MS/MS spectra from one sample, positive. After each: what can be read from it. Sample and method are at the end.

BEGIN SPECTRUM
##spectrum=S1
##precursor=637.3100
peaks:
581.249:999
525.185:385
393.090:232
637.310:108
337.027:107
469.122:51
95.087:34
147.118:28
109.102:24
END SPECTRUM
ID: Mass differences fit C4H8 to 581.249. Candidate ion formulas, none certain: C27H50NaO15+ (97% of fragment height). Eluted at 71.3 min.

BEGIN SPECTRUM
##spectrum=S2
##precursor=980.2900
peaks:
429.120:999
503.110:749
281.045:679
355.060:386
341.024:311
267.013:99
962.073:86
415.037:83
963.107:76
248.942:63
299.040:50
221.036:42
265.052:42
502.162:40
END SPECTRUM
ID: Likely siloxane background ion. A better scan would help confirm this. Eluted at 71.4 min.

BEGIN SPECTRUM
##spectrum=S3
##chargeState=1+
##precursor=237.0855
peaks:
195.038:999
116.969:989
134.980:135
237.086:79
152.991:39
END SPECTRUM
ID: Likely calcium adduct ion: CaC8H21O3S+. Eluted at 71.5 min.

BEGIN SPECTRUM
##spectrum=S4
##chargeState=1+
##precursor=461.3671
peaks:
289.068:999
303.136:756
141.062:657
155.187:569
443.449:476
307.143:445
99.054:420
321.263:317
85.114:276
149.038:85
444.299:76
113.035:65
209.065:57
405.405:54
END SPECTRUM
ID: Tentative composition C29H49O4+. A better scan would help confirm this. Some main peaks are unassigned, so the spectrum may be mixed. Eluted at 71.5 min.

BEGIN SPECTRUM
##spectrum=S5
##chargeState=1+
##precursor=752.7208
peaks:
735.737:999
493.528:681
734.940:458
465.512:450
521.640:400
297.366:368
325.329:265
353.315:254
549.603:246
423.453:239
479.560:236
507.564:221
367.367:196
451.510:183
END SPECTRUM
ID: Tentative composition C47H94NO5+. Some main peaks are unassigned, so the spectrum may be mixed. Eluted at 71.6 min.

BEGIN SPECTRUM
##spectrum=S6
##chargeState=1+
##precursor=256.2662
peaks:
238.231:999
239.190:153
214.183:142
196.221:132
228.251:123
180.074:113
102.116:105
200.111:96
136.133:90
109.103:84 C8H13+
220.212:81
241.255:79
85.065:77 C5H9O+
127.087:71
END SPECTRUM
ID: Tentative composition C16H34NO+. Eluted at 71.6 min.

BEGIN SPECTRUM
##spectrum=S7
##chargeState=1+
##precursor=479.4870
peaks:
95.086:999 C7H11+
97.102:966 C7H13+
109.102:848 C8H13+
425.439:628 C28H57O2+ (C4H6 lost)
479.487:611 C32H63O2+ (precursor)
111.118:556 C8H15+
135.118:519 C10H15+
149.134:484 C11H17+
123.118:479 C9H15+
121.102:386 C9H13+
219.213:370 C16H27+
139.113:355 C9H15O+
153.129:342 C10H17O+
163.150:319 C12H19+
END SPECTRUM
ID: Tentative composition C32H63O2+. Eluted at 71.6 min.

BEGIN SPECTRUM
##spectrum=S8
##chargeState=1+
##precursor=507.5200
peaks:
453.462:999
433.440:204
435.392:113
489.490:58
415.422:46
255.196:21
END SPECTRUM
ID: Tentative composition C34H67O2+. A better scan would help confirm this. Some main peaks are unassigned, so the spectrum may be mixed. Eluted at 71.7 min.

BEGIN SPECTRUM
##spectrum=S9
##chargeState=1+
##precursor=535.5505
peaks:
535.551:999 C36H71O2+ (precursor)
481.503:392 C32H65O2+ (C4H6 lost)
95.087:124 C7H11+
97.102:107 C7H13+
109.102:107 C8H13+
123.118:70 C9H15+
111.118:65 C8H15+
153.129:40 C10H17O+
137.134:38 C10H17+
139.113:36 C9H15O+
135.118:36 C10H15+
149.134:35 C11H17+
125.097:33 C8H13O+
167.145:31 C11H19O+
END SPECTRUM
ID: Tentative composition C36H71O2+. A better scan would help confirm this. Eluted at 71.7 min.
Structure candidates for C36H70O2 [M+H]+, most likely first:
0.04 octadecyl octadec-10-enoate, CCCCCCCC=CCCCCCCCCC(=O)OCCCCCCCCCCCCCCCCCC
0.03 tetradecyl (Z)-docos-13-enoate, CCCCCCCCC=CCCCCCCCCCCCC(=O)OCCCCCCCCCCCCCC
0.03 [(Z)-docos-13-enyl] tetradecanoate, CCCCCCCCC=CCCCCCCCCCCCCOC(=O)CCCCCCCCCCCCC
0.90 not listed

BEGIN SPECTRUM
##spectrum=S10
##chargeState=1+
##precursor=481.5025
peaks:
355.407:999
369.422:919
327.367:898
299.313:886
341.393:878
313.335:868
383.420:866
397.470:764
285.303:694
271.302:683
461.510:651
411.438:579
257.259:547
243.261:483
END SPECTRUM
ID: Tentative composition C32H65O2+. A better scan would help confirm this. Some main peaks are unassigned, so the spectrum may be mixed. Eluted at 71.8 min.

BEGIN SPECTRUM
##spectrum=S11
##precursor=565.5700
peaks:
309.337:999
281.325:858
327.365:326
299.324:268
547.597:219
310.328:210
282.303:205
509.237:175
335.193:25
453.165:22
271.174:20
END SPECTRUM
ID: The ion is C36H73N2O2+. A better scan would help confirm this. Eluted at 71.8 min.

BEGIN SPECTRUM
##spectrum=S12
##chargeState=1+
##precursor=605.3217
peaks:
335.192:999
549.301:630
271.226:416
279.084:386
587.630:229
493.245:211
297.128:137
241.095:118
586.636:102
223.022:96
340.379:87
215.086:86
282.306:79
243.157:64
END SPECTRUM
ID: The ion is C33H51O6P2+. A better scan would help confirm this. Eluted at 71.9 min.

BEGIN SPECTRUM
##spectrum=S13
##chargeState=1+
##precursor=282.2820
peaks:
282.282:999 C18H36NO+ (precursor)
247.245:295 C18H31+ (H2O + NH3 lost)
265.256:285 C18H33O+ (NH3 lost)
97.102:142 C7H13+
114.093:114 C6H12NO+
111.118:109 C8H15+
135.118:100 C10H15+
128.108:95 C7H14NO+
149.134:88 C11H17+
95.087:83 C7H11+
109.102:79 C8H13+
163.150:72
142.124:69 C8H16NO+
100.077:65 C5H10NO+
END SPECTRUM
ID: A weak lead: FA 18:1 amide, C18H35NO, [M+H]+. Eluted at 72.0 min.

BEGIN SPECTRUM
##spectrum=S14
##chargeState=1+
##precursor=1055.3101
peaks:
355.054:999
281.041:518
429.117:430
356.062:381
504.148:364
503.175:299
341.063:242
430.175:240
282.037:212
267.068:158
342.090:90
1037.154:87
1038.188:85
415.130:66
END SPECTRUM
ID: Likely siloxane background ion. A better scan would help confirm this. Eluted at 72.0 min.

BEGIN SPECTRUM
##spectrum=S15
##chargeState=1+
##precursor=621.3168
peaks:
565.289:999 C30H47O6P2+ (C3H4O lost)
509.256:427
621.308:236
335.179:156
271.205:123
433.210:113 C24H35O3P2+
241.170:69
279.136:45
453.177:41
215.121:39
END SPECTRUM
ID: C33H51O7P2+; most likely C33H50O7P2 as [M+H]+. No structure assigned. Class: Benzene and substituted derivatives. A better scan would help confirm this. Eluted at 72.1 min.
Structure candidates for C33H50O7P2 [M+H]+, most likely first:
0.29 CC(C)(C)c1ccc(OP2OCC3(CO2)COP(=O)(Oc2ccc(C(C)(C)C)cc2C(C)(C)C)OC3)c(C(C)(C)C)c1
0.03 CC(C)(C)c1ccc(OP2(=O)OCC3(CO2)COP(=O)(c2ccc(C(C)(C)C)cc2C(C)(C)C)OC3)c(C(C)(C)C)c1 (in silico)
0.68 not listed

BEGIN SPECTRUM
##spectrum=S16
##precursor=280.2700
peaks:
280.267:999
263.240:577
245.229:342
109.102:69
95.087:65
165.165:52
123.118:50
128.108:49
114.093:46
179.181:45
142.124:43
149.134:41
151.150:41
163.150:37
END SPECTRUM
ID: No annotation. Eluted at 72.1 min.

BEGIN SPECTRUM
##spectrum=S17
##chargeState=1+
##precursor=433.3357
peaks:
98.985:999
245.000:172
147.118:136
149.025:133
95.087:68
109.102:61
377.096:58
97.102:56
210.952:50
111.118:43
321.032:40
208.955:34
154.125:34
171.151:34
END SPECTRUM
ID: By mass alone: 147.118 C11H15+, 109.102 C8H13+, 97.102 C7H13+, 95.087 C7H11+. Eluted at 72.2 min.

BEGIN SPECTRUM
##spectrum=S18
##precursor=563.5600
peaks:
509.534:999 C34H69O2+ (C2H2N2 lost)
97.102:497 C7H13+
109.102:341 C8H13+
111.118:328 C8H15+
282.282:303 C18H36NO+
95.086:287 C7H11+
308.298:277 C20H38NO+
123.118:261 C9H15+
237.115:257
299.309:218 C18H39N2O+
325.324:213 C20H41N2O+
137.134:153 C10H17+
125.133:133 C9H17+
307.315:133 C20H39N2+
END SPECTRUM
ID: C36H71N2O2+; most likely C36H70N2O2 as [M+H]+. No structure assigned. Eluted at 72.2 min.

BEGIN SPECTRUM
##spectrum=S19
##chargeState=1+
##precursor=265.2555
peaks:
265.256:999 C18H33O+ (precursor)
247.245:163 C18H31+ (H2O lost)
97.102:132 C7H13+
95.087:104 C7H11+
109.102:90 C8H13+
111.118:82 C8H15+
135.118:75 C10H15+
121.103:71 C9H13+
149.134:60 C11H17+
111.082:53 C7H11O+
123.118:46 C9H15+
97.066:40 C6H9O+
163.150:37 C12H19+
137.134:31 C10H17+
END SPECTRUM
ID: The ion is C18H33O+. Class: Fatty Acyls. Eluted at 72.3 min.

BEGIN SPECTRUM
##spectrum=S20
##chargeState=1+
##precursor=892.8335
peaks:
451.475:999
479.488:956 C32H63O2+
493.524:493
507.545:461
465.433:459 C30H57O3+
875.952:412
423.451:404
437.503:369
521.594:230
535.597:173
409.434:164
874.907:149
549.712:111
395.441:110
END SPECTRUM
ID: Tentative composition C56H110NO6+. A better scan would help confirm this. Eluted at 72.3 min.

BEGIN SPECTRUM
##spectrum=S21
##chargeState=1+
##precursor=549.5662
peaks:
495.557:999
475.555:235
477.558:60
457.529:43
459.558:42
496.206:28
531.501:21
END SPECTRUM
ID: Candidate ion formulas, none certain: C37H73O2+ (31% of fragment height). Eluted at 72.4 min.

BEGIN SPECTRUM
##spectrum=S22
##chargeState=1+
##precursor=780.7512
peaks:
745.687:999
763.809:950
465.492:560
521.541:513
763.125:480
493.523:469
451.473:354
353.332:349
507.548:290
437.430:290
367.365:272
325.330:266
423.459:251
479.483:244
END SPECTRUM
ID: Tentative composition C49H98NO5+. A better scan would help confirm this. Eluted at 72.4 min.

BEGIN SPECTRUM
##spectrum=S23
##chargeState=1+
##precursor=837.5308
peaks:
463.469:999 C30H59N2O+
445.479:567
340.062:118
819.891:86
820.604:70
818.687:42
END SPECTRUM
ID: Tentative composition C46H74N2NaO10+. Eluted at 72.5 min.

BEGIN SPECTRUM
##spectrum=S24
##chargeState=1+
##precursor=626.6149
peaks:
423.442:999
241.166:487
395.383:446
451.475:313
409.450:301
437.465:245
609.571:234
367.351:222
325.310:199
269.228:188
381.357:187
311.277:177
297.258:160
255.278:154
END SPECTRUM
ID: Likely inorganic or metal-containing ion. A better scan would help confirm this. Eluted at 72.5 min.

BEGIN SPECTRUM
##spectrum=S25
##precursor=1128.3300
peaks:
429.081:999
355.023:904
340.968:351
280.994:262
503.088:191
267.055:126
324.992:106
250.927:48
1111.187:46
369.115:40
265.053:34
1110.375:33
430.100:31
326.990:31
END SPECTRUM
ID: Likely siloxane background ion. A better scan would help confirm this. Eluted at 72.6 min.

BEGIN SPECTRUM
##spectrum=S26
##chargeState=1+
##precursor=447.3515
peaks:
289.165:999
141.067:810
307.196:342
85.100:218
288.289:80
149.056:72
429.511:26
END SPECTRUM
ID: Tentative composition C28H47O4+. A better scan would help confirm this. Some main peaks are unassigned, so the spectrum may be mixed. Eluted at 72.6 min.

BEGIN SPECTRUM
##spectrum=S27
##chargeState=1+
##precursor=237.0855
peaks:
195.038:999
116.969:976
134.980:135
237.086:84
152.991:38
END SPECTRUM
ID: Likely calcium adduct ion: CaC8H21O3S+. Eluted at 72.6 min.

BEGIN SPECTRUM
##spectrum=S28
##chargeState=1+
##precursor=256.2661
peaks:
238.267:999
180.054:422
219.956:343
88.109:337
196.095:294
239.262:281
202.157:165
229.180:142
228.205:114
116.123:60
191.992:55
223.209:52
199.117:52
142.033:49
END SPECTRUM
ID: Tentative composition C16H34NO+. A better scan would help confirm this. Some main peaks are unassigned, so the spectrum may be mixed. Eluted at 72.6 min.

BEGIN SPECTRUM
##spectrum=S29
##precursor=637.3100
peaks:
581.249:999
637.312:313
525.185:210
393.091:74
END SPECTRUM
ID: Mass differences fit C4H8 to 581.249. Candidate ion formulas, none certain: C29H49O15+ (100% of fragment height). Eluted at 72.7 min.

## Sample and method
Organism: Mus musculus
MS platform: LTQ Orbitrap Velos
Preparation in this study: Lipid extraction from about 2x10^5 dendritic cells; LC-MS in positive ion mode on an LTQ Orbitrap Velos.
Treatment: mock inoculum
Time: 4 h
Method: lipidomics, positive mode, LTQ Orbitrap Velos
Material: dendritic cells
Title: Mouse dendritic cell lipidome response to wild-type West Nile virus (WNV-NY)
Tags: omics, proteomics, West Nile virus
MassIVE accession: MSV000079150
